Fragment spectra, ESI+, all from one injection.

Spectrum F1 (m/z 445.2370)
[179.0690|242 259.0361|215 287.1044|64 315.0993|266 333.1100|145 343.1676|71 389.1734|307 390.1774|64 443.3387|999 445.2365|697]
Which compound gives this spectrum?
Tentative composition C20H39NaO7P+. This scan alone may not settle the call. Estimated probability 0.81. Retention 7.5 min.
Peak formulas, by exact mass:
445.2365: C20H39NaO7P+ precursor
389.1734: C16H31NaO7P+
333.1100: C12H23NaO7P+
315.0993: C12H21NaO6P+
287.1044: C11H21NaO5P+
259.0361: C8H13NaO6P+

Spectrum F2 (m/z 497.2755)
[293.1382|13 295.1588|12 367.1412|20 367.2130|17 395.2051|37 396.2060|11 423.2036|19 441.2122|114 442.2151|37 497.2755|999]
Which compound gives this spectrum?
Tentative composition C28H42NaO4S+. This scan alone may not settle the call. Estimated probability 0.71. Retention 7.7 min.
Structure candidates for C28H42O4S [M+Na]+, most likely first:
Lunacalcipol, C=C1C(=CC=C2CCCC3(C)C(C(C)CC=CS(=O)(=O)C(C)(C)C)=CCC23)CC(O)CC1O, p=0.37
none of these, p=0.63
Peak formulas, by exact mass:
497.2755: C28H42NaO4S+ precursor
441.2122: C24H34NaO4S+
367.2130: C24H31OS+

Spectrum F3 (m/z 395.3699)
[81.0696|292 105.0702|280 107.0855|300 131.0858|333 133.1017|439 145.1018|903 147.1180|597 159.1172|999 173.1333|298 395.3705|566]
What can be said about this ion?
C29H47+; most likely C29H50O2 as [M+H-2H2O]+. No structure assigned. Likely class: Steroids and steroid derivatives. Estimated probability 0.90. Retention 7.8 min.
Peak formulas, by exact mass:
395.3705: C29H47+ precursor
173.1333: C13H17+
159.1172: C12H15+
147.1180: C11H15+
145.1018: C11H13+
133.1017: C10H13+
131.0858: C10H11+
107.0855: C8H11+
105.0702: C8H9+
81.0696: C6H9+

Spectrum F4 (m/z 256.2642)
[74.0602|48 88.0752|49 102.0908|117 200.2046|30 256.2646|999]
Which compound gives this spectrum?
C16H34NO+; most likely C16H33NO as [M+H]+. No structure assigned. Estimated probability 0.90. Retention 7.8 min.
Structure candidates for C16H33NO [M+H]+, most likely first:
N-butyldodecanamide, CCCCCCCCCCCC(=O)NCCCC, p=0.30
Palmitamide, CCCCCCCCCCCCCCCC(N)=O, p=0.09
N-tetradecylacetamide, CCCCCCCCCCCCCCNC(C)=O, p=0.04
none of these, p=0.57
Peak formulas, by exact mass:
256.2646: C16H34NO+ precursor
102.0908: C5H12NO+
88.0752: C4H10NO+
74.0602: C3H8NO+

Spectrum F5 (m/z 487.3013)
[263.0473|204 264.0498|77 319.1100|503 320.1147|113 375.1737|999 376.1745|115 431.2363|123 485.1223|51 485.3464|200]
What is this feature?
Tentatively CC(C)(C)c1cc2c(c(C(C)(C)C)c1)OP(=O)(O)Oc1c(cc(C(C)(C)C)cc1C(C)(C)C)C2 (C29H43O4P, [M+H]+). Likely class: Organic phosphoric acids and derivatives. Estimated probability 0.57. Retention 7.9 min.
Structure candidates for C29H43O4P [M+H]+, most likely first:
CC(C)(C)c1cc2c(c(C(C)(C)C)c1)OP(=O)(O)Oc1c(cc(C(C)(C)C)cc1C(C)(C)C)C2, p=0.57
none of these, p=0.43
Peak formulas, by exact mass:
431.2363: C25H36O4P+
375.1737: C21H28O4P+
319.1100: C17H20O4P+

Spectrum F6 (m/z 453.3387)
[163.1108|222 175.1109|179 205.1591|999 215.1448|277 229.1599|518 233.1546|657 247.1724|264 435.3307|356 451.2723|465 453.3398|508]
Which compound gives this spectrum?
Ion formula C30H45O3+; adduct and structure open. This scan alone may not settle the call. Estimated probability 0.95. Retention 7.9 min.
Peak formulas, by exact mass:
453.3398: C30H45O3+ precursor
435.3307: C30H43O2+
247.1724: C16H23O2+
233.1546: C15H21O2+
229.1599: C16H21O+
215.1448: C15H19O+
205.1591: C14H21O+
175.1109: C12H15O+
163.1108: C11H15O+

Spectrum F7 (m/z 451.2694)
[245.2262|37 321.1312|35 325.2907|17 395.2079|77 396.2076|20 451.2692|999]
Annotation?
Precursor loses C4H8 to 395.2079. Formula candidates: C25H39O7+ 0.60. If right, neutral C25H38O7, [M+H]+. Assuming C25H39O7+: fragments: 395.2079 C21H31O7+, 321.1312 C17H21O6+, 245.2262 C18H29+. Retention 7.9 min.

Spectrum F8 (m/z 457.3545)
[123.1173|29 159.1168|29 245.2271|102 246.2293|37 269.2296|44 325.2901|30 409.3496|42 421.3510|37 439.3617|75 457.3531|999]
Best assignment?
Precursor loses CH4S to 409.3496. Retention 7.9 min.

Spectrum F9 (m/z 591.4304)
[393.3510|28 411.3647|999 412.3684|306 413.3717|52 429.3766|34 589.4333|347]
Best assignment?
Tentative composition C35H59O7+. This scan alone may not settle the call. Estimated probability 0.73. Retention 8.0 min.
Structure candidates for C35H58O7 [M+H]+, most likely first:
CCC(CCC(C)C1CCC2C3C(=O)C=C4CC(OC5OC(CO)C(O)C(O)C5O)CCC4(C)C3CCC12C)C(C)C, p=0.28
none of these, p=0.72
Peak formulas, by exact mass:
411.3647: C29H47O+

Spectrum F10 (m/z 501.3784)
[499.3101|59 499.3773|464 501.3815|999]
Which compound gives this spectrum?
Ion formula C28H53O7+; adduct and structure open. Another ion of the same compound would help confirm this. Retention 8.1 min.

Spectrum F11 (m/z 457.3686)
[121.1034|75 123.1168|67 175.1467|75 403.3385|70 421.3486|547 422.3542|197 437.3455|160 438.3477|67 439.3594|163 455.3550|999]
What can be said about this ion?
Tentative composition C30H49O3+. This scan alone may not settle the call. Retention 8.1 min.

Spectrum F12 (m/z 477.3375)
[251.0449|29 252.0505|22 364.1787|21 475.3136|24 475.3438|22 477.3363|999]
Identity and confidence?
Ion formula C30H46NaO3+; adduct and structure open. Another ion of the same compound would help confirm this. Retention 8.1 min.

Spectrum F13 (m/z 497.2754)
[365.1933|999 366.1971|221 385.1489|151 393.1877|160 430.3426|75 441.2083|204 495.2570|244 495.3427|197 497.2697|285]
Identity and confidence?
Tentative composition C28H43NaO4P+. Another ion of the same compound would help confirm this. Much of the strong signal is not assigned to this ion. Retention 8.2 min.

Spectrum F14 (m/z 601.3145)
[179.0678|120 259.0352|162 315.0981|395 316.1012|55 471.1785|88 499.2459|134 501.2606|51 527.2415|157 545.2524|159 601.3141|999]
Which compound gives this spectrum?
C28H51NaO10P+; most likely C28H51O10P as [M+Na]+. No structure assigned. This scan alone may not settle the call. Estimated probability 0.79. Retention 8.2 min.
Peak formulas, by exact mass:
601.3141: C28H51NaO10P+ precursor
545.2524: C24H43NaO10P+
527.2415: C24H41NaO9P+
471.1785: C20H33NaO9P+
179.0678: C8H12NaO3+

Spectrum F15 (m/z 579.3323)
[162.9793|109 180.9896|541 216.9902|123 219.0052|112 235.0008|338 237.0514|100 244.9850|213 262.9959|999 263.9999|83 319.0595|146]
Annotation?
C28H52O10P+; most likely C28H51O10P as [M+H]+. No structure assigned. This scan alone may not settle the call. Estimated probability 0.79. Retention 8.3 min.
Structure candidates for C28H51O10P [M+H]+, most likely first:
CCCCOC(=O)CC(C(=O)OCCCC)P(=O)(OCCCC)C(CC(=O)OCCCC)C(=O)OCCCC (in silico), p=0.13
none of these, p=0.87
Peak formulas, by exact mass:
244.9850: C8H6O7P+
237.0514: C8H14O6P+
219.0052: C7H8O6P+
216.9902: C7H6O6P+
180.9896: C4H6O6P+
162.9793: C4H4O5P+

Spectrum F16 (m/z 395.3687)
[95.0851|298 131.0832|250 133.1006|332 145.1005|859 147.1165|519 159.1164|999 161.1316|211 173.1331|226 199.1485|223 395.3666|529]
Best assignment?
Tentative composition C29H47+. Likely class: Steroids and steroid derivatives. Estimated probability 0.88. Retention 9.3 min.
Structure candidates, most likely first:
Ikshusterol, CCC(CCC(C)C1CCC2C3C(O)C=C4CC(O)CCC4(C)C3CCC12C)C(C)C as [M+H-2H2O]+, p=0.19
Stigmast-4-ene-3,6-diol, CCC(CCC(C)C1CCC2C3CC(O)C4=CC(O)CCC4(C)C3CCC12C)C(C)C as [M+H-2H2O]+, p=0.04
CCC(CCC(C)C1CCC2C3C=CC4=CC=CCC4(C)C3CCC12C)C(C)C as [M+H]+, p=0.04
none of these, p=0.73
Peak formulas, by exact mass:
395.3666: C29H47+ precursor
199.1485: C15H19+
173.1331: C13H17+
161.1316: C12H17+
159.1164: C12H15+
147.1165: C11H15+
145.1005: C11H13+
133.1006: C10H13+
95.0851: C7H11+

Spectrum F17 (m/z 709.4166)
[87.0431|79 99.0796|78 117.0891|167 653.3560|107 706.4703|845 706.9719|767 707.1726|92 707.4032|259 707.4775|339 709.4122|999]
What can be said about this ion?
Precursor loses C4H8 to 653.3560. Fragments with one fitting formula: 87.0431 C4H7O2+. Retention 9.3 min.

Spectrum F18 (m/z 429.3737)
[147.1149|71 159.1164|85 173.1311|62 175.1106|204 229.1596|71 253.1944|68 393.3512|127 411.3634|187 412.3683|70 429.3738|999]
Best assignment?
[M+H]+ of C29H48O2; a weak lead is CCC(CCC(C)C1CCC2C3C(=O)C=C4CC(O)CCC4(C)C3CCC12C)C(C)C or something close to it. Likely class: Steroids and steroid derivatives. Estimated probability 0.50. Retention 9.4 min.
Structure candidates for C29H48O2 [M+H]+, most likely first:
CCC(CCC(C)C1CCC2C3C(=O)C=C4CC(O)CCC4(C)C3CCC12C)C(C)C, p=0.24
6alpha-hydroxystigmast-4-en-3-one, CCC(CCC(C)C1CCC2C3CC(O)C4=CC(=O)CCC4(C)C3CCC12C)C(C)C, p=0.10
CCC(CCC(C)C1CCC2C3C(C=O)=C4CC(O)CCC4(C)C3CCC12C)C(C)C, p=0.05
none of these, p=0.61
Peak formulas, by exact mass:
429.3738: C29H49O2+ precursor
411.3634: C29H47O+
393.3512: C29H45+
229.1596: C16H21O+
175.1106: C12H15O+
173.1311: C13H17+
159.1164: C12H15+

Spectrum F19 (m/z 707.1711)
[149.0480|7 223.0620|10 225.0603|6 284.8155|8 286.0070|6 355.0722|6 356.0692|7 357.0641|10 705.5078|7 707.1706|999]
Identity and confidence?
Reads as siloxane background ion. This scan alone may not settle the call. Estimated probability 0.93. Retention 9.6 min.

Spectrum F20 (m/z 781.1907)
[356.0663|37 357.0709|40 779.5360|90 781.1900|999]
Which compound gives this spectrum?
Reads as siloxane background ion. This scan alone may not settle the call. Estimated probability 0.93. Retention 10.1 min.

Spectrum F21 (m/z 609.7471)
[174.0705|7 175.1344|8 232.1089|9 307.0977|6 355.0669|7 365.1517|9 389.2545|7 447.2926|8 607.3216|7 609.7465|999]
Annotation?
Reads as siloxane background ion. This scan alone may not settle the call. Estimated probability 0.93. Retention 10.5 min.

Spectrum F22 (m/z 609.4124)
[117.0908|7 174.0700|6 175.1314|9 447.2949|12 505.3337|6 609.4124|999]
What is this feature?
Reads as siloxane background ion. This scan alone may not settle the call. Estimated probability 0.93. Retention 10.5 min.

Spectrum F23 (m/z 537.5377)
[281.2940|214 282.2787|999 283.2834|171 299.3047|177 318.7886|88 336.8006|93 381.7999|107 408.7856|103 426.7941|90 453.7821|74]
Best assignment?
[M+H]+ of C34H68N2O2; a weak lead is N-[2-(hexadecanoylamino)ethyl]hexadecanamide, CCCCCCCCCCCCCCCC(=O)NCCNC(=O)CCCCCCCCCCCCCCC or something close to it. Likely class: Fatty Acyls. Estimated probability 0.66. Retention 11.4 min.
Structure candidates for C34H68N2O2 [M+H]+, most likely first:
N-[2-(hexadecanoylamino)ethyl]hexadecanamide, CCCCCCCCCCCCCCCC(=O)NCCNC(=O)CCCCCCCCCCCCCCC, p=0.66
none of these, p=0.34
Peak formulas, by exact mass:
299.3047: C18H39N2O+
282.2787: C18H36NO+
281.2940: C18H37N2+

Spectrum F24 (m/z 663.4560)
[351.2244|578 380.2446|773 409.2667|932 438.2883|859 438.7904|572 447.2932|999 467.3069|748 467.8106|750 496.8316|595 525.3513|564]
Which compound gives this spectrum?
Tentative composition C42H64O4P+. This scan alone may not settle the call. Retention 11.5 min.

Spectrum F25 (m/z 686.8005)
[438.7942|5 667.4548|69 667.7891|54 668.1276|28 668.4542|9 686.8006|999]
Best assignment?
Reads as inorganic or metal-containing ion. This scan alone may not settle the call. Estimated probability 0.76. Retention 11.5 min.

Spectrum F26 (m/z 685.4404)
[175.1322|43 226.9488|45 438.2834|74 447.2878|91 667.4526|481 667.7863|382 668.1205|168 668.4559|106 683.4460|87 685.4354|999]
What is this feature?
Tentative composition C42H63NaO4P+. Another ion of the same compound would help confirm this. Much of the strong signal is not assigned to this ion. Retention 11.5 min.

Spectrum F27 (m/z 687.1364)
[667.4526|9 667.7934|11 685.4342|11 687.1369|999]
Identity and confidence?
Reads as inorganic or metal-containing ion. This scan alone may not settle the call. Estimated probability 0.74. Retention 11.6 min.

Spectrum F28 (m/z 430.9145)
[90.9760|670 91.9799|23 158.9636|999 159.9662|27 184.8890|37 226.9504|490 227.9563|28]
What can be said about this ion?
Reads as inorganic or metal-containing ion. Estimated probability 0.80. Retention 12.1 min.

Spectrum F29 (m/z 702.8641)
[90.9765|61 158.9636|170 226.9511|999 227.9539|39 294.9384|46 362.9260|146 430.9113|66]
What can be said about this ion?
Likely salt cluster ion: C7H14O21P2Na9+. Estimated probability 0.82. Retention 12.2 min.

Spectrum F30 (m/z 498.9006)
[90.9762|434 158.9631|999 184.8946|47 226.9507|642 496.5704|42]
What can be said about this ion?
Likely salt cluster ion: C7H3O10F6Na6+. Estimated probability 0.96. Retention 12.2 min.

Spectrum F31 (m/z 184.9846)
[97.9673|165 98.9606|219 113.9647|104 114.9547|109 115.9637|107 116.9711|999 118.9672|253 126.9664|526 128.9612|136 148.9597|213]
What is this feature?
Reads as inorganic or metal-containing ion. Estimated probability 0.80. Retention 12.2 min.

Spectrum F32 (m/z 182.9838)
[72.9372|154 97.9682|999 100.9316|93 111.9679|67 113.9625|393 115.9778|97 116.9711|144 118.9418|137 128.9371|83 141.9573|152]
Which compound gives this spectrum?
Reads as inorganic or metal-containing ion. Estimated probability 0.80. Retention 12.4 min.

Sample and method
Mass spectrometer: maXis
Sample metadata: method: C18 RP-UHPLC, positive, Bruker maXis Impact; run type: blank
Data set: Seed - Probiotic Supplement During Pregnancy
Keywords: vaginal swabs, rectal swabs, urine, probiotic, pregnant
